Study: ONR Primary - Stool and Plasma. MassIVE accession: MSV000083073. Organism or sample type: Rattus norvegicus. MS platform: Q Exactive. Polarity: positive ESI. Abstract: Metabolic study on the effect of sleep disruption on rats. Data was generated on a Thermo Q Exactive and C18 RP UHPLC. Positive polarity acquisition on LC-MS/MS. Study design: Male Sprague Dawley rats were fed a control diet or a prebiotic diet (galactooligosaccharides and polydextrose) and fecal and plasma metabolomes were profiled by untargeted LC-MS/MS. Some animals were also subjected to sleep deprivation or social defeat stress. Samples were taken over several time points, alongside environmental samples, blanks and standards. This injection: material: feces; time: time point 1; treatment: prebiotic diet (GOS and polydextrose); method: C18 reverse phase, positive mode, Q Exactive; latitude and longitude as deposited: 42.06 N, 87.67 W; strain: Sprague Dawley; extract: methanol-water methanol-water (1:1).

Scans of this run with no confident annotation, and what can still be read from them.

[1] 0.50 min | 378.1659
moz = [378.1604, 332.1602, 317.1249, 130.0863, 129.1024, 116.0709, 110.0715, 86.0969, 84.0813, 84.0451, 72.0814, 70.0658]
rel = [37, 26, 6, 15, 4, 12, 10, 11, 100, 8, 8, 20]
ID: Best ion formula, uncertain: C18H24N3O6+. The call may need more than this one scan.
Fragment ions: 70.0658 = C4H8N+; 72.0814 = C4H10N+; 84.0451 = C4H6NO+; 84.0813 = C5H10N+; 86.0969 = C5H12N+; 110.0715 = C5H8N3+; 116.0709 = C5H10NO2+; 129.1024 = C6H13N2O+; 130.0863 = C6H12NO2+; 332.1602 = C17H22N3O4+ (loss of CH2O2)
Ranked candidates for C18H23N3O6 [M+H]+: Asp-Phe-Pro, NC(CC(=O)O)C(=O)NC(Cc1ccccc1)C(=O)N1CCCC1C(=O)O 0.20; other 0.80

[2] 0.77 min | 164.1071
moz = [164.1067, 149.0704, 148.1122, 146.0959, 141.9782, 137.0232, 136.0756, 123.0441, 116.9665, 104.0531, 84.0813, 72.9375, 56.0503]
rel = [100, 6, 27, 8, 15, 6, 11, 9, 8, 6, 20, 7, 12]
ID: Best ion formula, uncertain: C10H14NO+.

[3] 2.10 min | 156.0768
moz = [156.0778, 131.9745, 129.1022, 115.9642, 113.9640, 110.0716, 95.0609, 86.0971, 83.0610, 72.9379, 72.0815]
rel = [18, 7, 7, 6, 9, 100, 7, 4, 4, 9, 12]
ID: [M+H]+ of C6H9N3O2; probably histidine, NC(Cc1c[nH]cn1)C(=O)O or a near isomer.
Fragment ions: 72.0815 = C4H10N+ (loss of C2N2O2); 83.0610 = C4H7N2+ (loss of C2H3NO2); 95.0609 = C5H7N2+ (loss of CH3NO2); 110.0716 = C5H8N3+ (loss of CH2O2); 156.0778 = precursor
Ranked candidates for C6H9N3O2 [M+H]+: histidine, NC(Cc1c[nH]cn1)C(=O)O 0.44; other 0.56

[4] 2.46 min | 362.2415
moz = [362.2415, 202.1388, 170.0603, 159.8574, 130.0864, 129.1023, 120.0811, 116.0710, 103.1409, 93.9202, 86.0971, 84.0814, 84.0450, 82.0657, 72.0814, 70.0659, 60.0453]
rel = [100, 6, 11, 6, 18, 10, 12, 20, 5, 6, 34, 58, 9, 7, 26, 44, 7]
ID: Best ion formula, uncertain: C18H33N3NaO3+. This ion alone may not settle the call.
Fragment ions: 60.0453 = C2H6NO+; 70.0659 = C4H8N+; 72.0814 = C4H10N+; 82.0657 = C5H8N+; 84.0450 = C4H6NO+; 84.0814 = C5H10N+; 86.0971 = C5H12N+; 116.0710 = C5H10NO2+; 120.0811 = C8H10N+; 129.1023 = C6H13N2O+; 130.0864 = C6H12NO2+; 170.0603 = C11H8NO+ (loss of C7H25N2NaO2); 362.2415 = precursor

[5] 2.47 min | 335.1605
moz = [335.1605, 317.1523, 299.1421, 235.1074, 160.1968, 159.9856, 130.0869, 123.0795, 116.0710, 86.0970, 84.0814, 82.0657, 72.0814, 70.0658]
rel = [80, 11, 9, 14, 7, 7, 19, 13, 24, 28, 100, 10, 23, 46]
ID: Best ion formula, uncertain: C17H23N2O5+.
Fragment ions: 70.0658 = C4H8N+; 72.0814 = C4H10N+; 82.0657 = C5H8N+; 84.0814 = C5H10N+; 86.0970 = C5H12N+; 116.0710 = C5H10NO2+; 130.0869 = C6H12NO2+; 235.1074 = C12H15N2O3+ (loss of C5H8O2); 335.1605 = precursor

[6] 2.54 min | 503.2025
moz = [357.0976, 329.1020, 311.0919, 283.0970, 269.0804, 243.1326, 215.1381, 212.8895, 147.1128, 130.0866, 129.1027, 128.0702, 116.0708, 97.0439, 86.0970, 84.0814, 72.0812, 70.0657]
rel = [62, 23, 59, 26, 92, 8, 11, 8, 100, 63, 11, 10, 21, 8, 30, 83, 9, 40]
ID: By mass alone: 147.1128 C6H15N2O2+, 130.0866 C6H12NO2+, 129.1027 C6H13N2O+, 116.0708 C5H10NO2+, 86.0970 C5H12N+, 84.0814 C5H10N+, 72.0812 C4H10N+, 70.0657 C4H8N+. Commonly read as 86.0970 (leucine or isoleucine immonium), 84.0814 (lysine or pipecolate immonium), 70.0657 (proline immonium), though other structures fit. Tentative formulas, best first: C25H31N2O9+ (84% of fragment height).

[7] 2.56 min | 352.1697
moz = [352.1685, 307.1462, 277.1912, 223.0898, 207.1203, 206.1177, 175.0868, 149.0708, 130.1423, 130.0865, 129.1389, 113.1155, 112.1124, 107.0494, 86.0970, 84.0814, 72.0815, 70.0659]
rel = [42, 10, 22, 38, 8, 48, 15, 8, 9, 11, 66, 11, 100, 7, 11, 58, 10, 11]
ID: By mass alone: 130.0865 C6H12NO2+, 129.1389 C7H17N2+, 112.1124 C7H14N+, 107.0494 C7H7O+, 86.0970 C5H12N+, 84.0814 C5H10N+, 72.0815 C4H10N+. Commonly read as 84.0814 (lysine or pipecolate immonium), though other structures fit.

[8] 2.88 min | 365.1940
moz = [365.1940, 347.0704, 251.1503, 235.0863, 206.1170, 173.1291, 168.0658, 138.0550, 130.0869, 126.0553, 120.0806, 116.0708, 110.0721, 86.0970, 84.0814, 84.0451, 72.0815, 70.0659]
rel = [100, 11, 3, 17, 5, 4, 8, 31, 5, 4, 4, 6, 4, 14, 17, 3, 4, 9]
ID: By mass alone: 173.1291 C8H17N2O2+, 138.0550 C7H8NO2+, 130.0869 C6H12NO2+, 126.0553 C6H8NO2+, 120.0806 C8H10N+, 116.0708 C5H10NO2+, 86.0970 C5H12N+, 84.0814 C5H10N+. Commonly read as 86.0970 (leucine or isoleucine immonium), 84.0814 (lysine or pipecolate immonium), though other structures fit.

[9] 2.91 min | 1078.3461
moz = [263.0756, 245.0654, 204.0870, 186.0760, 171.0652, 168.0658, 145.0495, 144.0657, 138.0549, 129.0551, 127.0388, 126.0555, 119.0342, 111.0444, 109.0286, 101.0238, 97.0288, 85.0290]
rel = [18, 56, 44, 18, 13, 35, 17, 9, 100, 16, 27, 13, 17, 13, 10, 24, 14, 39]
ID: By mass alone: 168.0658 C8H10NO3+, 144.0657 C6H10NO3+, 138.0549 C7H8NO2+, 129.0551 C6H9O3+, 127.0388 C6H7O3+, 126.0555 C6H8NO2+, 119.0342 C4H7O4+, 111.0444 C6H7O2+, 109.0286 C6H5O2+, 101.0238 C4H5O3+, 97.0288 C5H5O2+, 85.0290 C4H5O2+.

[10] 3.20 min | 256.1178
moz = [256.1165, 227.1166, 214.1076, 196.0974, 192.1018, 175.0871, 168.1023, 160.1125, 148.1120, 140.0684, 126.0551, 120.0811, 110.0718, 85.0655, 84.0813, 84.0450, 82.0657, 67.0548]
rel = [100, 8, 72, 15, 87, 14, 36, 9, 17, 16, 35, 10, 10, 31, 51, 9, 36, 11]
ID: Losses from the precursor: C2H2O to 214.1076, C2H4O2 to 196.0974, CH2O2 + H2O to 192.1018. Tentative formulas, best first: C12H18NO5+ (75% of fragment height). Assuming C12H18NO5+: fragment formulas: 214.1076 C10H16NO4+, 196.0974 C10H14NO3+, 192.1018 C11H14NO2+, 168.1023 C9H14NO2+, 160.1125 C11H14N+, 148.1120 C10H14N+, 126.0551 C6H8NO2+, 120.0811 C8H10N+, 85.0655 C5H9O+, 84.0813 C5H10N+, 84.0450 C4H6NO+, 82.0657 C5H8N+, 67.0548 C5H7+.

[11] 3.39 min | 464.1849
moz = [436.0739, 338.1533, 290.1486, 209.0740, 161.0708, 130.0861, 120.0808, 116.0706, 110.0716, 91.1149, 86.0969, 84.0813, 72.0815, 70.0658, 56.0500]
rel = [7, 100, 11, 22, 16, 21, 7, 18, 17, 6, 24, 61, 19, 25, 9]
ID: By mass alone: 130.0861 C6H12NO2+, 120.0808 C8H10N+, 116.0706 C5H10NO2+, 110.0716 C5H8N3+, 86.0969 C5H12N+, 84.0813 C5H10N+, 72.0815 C4H10N+, 70.0658 C4H8N+, 56.0500 C3H6N+. Commonly read as 110.0716 (histidine immonium), 86.0969 (leucine or isoleucine immonium), 84.0813 (lysine or pipecolate immonium), though other structures fit. Tentative formulas, best first: C22H30N3O6S+ (92% of fragment height).

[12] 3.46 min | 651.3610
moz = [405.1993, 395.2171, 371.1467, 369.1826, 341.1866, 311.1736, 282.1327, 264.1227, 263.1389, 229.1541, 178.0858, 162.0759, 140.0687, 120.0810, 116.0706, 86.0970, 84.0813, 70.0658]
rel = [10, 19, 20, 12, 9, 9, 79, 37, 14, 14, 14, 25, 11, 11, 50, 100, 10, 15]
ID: C32H51N4O10+; most likely C32H50N4O10 as [M+H]+. No structure assigned. This scan alone may not settle the call.
Fragment ions: 70.0658 = C4H8N+; 84.0813 = C5H10N+; 86.0970 = C5H12N+; 116.0706 = C5H10NO2+; 120.0810 = C8H10N+; 140.0687 = C5H8N4O+•; 162.0759 = C6H12NO4+; 178.0858 = C10H12NO2+; 229.1541 = C11H21N2O3+; 263.1389 = C14H19N2O3+; 264.1227 = C14H18NO4+; 282.1327 = C12H18N4O4+•; 341.1866 = C20H25N2O3+; 369.1826 = C21H25N2O4+; 371.1467 = C16H23N2O8+; 395.2171 = C20H31N2O6+; 405.1993 = C16H29N4O8+

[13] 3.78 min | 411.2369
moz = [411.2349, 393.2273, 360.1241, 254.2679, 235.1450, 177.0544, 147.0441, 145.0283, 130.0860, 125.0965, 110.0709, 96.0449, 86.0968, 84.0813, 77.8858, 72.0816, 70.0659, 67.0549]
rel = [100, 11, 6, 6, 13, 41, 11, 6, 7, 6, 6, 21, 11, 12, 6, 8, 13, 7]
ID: Losses from the precursor: H2O to 393.2273. By mass alone: 125.0965 C8H13O+, 110.0709 C5H8N3+, 96.0449 C5H6NO+, 86.0968 C5H12N+, 84.0813 C5H10N+, 67.0549 C5H7+. Commonly read as 86.0968 (leucine or isoleucine immonium), 84.0813 (lysine or pipecolate immonium), though other structures fit.

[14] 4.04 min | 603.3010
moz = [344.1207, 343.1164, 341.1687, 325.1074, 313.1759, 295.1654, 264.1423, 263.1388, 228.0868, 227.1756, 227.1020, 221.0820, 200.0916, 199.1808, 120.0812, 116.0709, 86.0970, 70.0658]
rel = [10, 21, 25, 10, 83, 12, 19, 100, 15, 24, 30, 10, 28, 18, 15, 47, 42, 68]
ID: C30H43N4O9+; most likely C30H42N4O9 as [M+H]+. No structure assigned.
Fragment ions: 70.0658 = C4H8N+; 86.0970 = C5H12N+; 116.0709 = C5H10NO2+; 120.0812 = C8H10N+; 199.1808 = C11H23N2O+; 200.0916 = C9H14NO4+; 227.1756 = C12H23N2O2+; 228.0868 = C10H14NO5+; 263.1388 = C14H19N2O3+; 295.1654 = C15H23N2O4+; 313.1759 = C15H25N2O5+; 325.1074 = C19H17O5+; 343.1164 = C17H17N3O5+•

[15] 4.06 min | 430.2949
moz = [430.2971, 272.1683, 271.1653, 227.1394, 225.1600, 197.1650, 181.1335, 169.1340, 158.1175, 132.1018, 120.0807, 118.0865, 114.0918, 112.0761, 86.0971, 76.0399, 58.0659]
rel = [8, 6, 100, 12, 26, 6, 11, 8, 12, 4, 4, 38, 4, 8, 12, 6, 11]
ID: Best ion formula, uncertain: C26H40NO4+. Some main peaks are unassigned, so the spectrum may be mixed.

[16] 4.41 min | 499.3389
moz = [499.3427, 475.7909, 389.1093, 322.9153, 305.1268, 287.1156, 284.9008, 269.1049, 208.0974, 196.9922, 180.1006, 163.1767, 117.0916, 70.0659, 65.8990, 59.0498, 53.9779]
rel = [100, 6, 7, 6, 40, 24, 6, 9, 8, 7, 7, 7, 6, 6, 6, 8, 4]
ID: By mass alone: 117.0916 C6H13O2+, 59.0498 C3H7O+.

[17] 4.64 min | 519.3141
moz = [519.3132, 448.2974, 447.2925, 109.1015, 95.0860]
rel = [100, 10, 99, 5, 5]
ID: Best ion formula, uncertain: C24H48NaO10+. This scan alone may not settle the call.
Fragment ions: 95.0860 = C7H11+; 109.1015 = C8H13+; 447.2925 = C21H44NaO8+ (loss of C3H4O2); 519.3132 = precursor

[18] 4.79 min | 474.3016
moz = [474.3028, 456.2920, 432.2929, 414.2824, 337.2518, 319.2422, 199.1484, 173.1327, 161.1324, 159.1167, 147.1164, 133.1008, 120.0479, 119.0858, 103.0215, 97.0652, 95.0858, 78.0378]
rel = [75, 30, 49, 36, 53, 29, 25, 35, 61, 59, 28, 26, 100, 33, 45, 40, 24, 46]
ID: Best ion formula, uncertain: C28H44NO3S+.
Fragment ions: 78.0378 = C2H8NS+; 95.0858 = C7H11+; 97.0652 = C6H9O+; 103.0215 = C4H7OS+; 119.0858 = C9H11+; 120.0479 = C4H10NOS+; 133.1008 = C10H13+; 147.1164 = C11H15+; 159.1167 = C12H15+; 161.1324 = C12H17+; 173.1327 = C13H17+; 199.1484 = C15H19+; 319.2422 = C24H31+ (loss of C4H13NO3S); 414.2824 = C26H40NOS+ (loss of C2H4O2); 432.2929 = C26H42NO2S+ (loss of C2H2O); 474.3028 = precursor

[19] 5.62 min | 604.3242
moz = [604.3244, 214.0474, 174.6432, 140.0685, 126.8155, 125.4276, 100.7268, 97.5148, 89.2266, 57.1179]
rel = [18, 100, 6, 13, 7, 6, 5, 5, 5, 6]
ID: C34H47NNaO7+; most likely C34H47NO7 as [M+Na]+. No structure assigned. This ion alone may not settle the call.
Fragment ions: 140.0685 = C5H11NNaO2+; 214.0474 = C10H9NNaO3+; 604.3244 = precursor
